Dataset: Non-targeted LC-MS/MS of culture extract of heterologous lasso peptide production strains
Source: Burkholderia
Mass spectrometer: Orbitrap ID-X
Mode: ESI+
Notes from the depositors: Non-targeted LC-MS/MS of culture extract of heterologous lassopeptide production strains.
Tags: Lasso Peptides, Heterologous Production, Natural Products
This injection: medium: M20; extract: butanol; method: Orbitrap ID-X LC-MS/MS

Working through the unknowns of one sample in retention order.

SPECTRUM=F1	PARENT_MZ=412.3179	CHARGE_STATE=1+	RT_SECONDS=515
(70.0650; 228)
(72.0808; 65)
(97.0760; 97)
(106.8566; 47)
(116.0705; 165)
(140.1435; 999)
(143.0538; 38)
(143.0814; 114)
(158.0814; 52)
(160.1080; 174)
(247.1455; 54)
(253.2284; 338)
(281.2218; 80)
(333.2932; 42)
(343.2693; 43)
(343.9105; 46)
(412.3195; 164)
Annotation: Ranked ion formulas (unconfirmed): C22H42N3O4+ 0.80. If right, neutral C22H41N3O4, [M+H]+. Under C22H42N3O4+: peaks explained: 281.2218 C16H29N2O2+, 253.2284 C15H29N2O+, 160.1080 C6H14N3O2+, 158.0814 C7H12NO3+, 143.0814 C6H11N2O2+, 140.1435 C9H18N+, 116.0705 C5H10NO2+, 97.0760 C5H9N2+, 72.0808 C4H10N+, 70.0650 C4H8N+. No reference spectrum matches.

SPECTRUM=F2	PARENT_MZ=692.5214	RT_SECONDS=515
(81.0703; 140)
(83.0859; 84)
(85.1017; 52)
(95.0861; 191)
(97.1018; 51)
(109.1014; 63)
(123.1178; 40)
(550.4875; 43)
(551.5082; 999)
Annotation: Composition C37H75NO8P+; not identified further.

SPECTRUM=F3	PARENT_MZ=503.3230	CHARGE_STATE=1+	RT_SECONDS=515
(84.0806; 29)
(86.0961; 24)
(140.1432; 423) [C9H18N+]
(174.1276; 530) [C12H16N+]
(253.2270; 25)
(287.2117; 999) [C18H27N2O+]
(315.2063; 298) [C19H27N2O2+]
(428.2898; 21)
Annotation: C27H43N4O5+; most likely C27H42N4O5 as [M+H]+. No structure assigned. (p = 0.80)
